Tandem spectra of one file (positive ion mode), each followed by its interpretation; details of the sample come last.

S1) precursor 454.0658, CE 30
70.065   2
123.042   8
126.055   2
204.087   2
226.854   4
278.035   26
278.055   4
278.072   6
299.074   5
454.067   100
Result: Mass differences fit C6H8O6 to 278.035. Small ions: 126.055 C6H8NO2+, 70.065 C4H8N+. Tentative formulas, best first: C20H18NNaO8P+ (83% of fragment height).

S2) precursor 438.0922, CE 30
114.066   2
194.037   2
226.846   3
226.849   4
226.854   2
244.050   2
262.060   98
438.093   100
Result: Mass differences fit C6H8O6 to 262.060.

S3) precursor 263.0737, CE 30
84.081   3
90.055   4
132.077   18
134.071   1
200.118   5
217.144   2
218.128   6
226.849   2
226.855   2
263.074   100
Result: Small ions: 134.071 C7H8N3+, 90.055 C3H8NO2+, 84.081 C5H10N+. Possible markers: 84.081 (lysine or pipecolate immonium).

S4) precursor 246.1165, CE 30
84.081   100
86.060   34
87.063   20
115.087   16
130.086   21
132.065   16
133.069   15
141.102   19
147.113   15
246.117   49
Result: Likely formula C10H16N2O5 ([M+H]+, ion C10H17N2O5+). Class: Carboxylic acids and derivatives. What was isolated is the M+1 isotope of that ion.

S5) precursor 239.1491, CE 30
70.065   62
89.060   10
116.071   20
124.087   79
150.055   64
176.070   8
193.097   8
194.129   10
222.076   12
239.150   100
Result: Mass differences fit CH3NO to 194.129. Small ions: 124.087 C6H10N3+, 116.071 C5H10NO2+, 89.060 C4H9O2+, 70.065 C4H8N+. Possible markers: 70.065 (proline immonium).

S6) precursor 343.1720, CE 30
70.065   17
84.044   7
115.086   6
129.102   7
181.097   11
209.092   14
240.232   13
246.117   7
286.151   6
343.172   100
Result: Small ions: 129.102 C6H13N2O+, 115.086 C5H11N2O+, 84.044 C4H6NO+, 70.065 C4H8N+. Possible markers: 84.044 (glutamate or glutamine fragment), 70.065 (proline immonium).

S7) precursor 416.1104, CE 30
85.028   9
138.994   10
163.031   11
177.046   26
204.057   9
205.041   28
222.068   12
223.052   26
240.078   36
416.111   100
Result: Best ion formula, uncertain: C18H23ClNO8+. Class: Organooxygen compounds.
Chance of each structure for C18H22ClNO8 [M+H]+: NC1(c2ccccc2Cl)CCCC(OC2OC(C(=O)O)C(O)C(O)C2O)C1=O (in silico): 0.14 | other: 0.86
Annotated peaks: 85.028 = C4H5O2+ | 138.994 = C7H4ClO+ | 163.031 = C10H8Cl+ | 177.046 = C11H10Cl+ | 204.057 = C12H11ClN+ | 205.041 = C12H10ClO+ | 222.068 = C12H13ClNO+ | 223.052 = C12H12ClO2+ | 240.078 = C12H15ClNO2+ | 416.111 = C18H23ClNO8+ precursor

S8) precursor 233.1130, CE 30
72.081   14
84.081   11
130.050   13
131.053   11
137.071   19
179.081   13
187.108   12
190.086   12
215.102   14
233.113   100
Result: Best ion formula, uncertain: C9H17N2O5+. The call may need more than this one scan.
Chance of each structure for C9H16N2O5 [M+H]+: CC(O)c1ncc(C(O)C(O)C(O)CO)[nH]1: 0.32 | other: 0.68
Annotated peaks: 72.081 = C4H10N+ | 84.081 = C5H10N+ | 130.050 = C5H8NO3+ | 137.071 = C7H9N2O+ loss of C2H8O4 | 179.081 = C9H11N2O2+ loss of 3 H2O | 187.108 = C8H15N2O3+ loss of CH2O2 | 215.102 = C9H15N2O4+ loss of H2O | 233.113 = C9H17N2O5+ precursor

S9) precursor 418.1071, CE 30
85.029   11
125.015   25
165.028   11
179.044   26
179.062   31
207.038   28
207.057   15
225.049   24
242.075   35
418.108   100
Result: Mass differences fit C6H8O6 to 242.075. Small ions: 85.029 C4H5O2+.

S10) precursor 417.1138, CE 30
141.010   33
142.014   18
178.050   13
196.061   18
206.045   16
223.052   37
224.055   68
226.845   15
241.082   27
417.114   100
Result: Mass differences fit C6H8O6 to 241.082. Small ions: 142.014 C5H4NO4+.

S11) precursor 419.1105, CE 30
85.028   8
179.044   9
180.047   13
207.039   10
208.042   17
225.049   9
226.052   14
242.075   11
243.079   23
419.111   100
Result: Mass differences fit C6H8O6 to 243.079. Small ions: 85.028 C4H5O2+.

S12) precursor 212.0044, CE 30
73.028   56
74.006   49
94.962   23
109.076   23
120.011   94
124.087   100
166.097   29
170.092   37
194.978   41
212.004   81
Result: Mass differences fit NH3 to 194.978.

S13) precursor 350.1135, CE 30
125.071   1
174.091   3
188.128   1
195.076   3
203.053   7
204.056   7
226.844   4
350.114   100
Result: Mass differences fit C6H10O4 to 204.056. Small ions: 125.071 C6H9N2O+.

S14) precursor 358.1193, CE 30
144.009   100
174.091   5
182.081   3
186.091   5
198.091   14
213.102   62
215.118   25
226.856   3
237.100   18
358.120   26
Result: Tentative formulas, best first: C18H17FN3O4+ (88% of fragment height); C16H19F3N3OS+ (88% of fragment height). Top candidate: [M+H]+ of C18H16FN3O4. Assuming C18H17FN3O4+: fragments: 215.118 C13H15N2O+, 213.102 C13H13N2O+, 198.091 C13H12NO+, 174.091 C11H12NO+.

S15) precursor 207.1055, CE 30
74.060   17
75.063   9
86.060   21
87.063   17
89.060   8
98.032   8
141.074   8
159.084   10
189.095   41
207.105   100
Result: The ion is C8H16NO5+. What was isolated is the M+1 isotope of that ion.
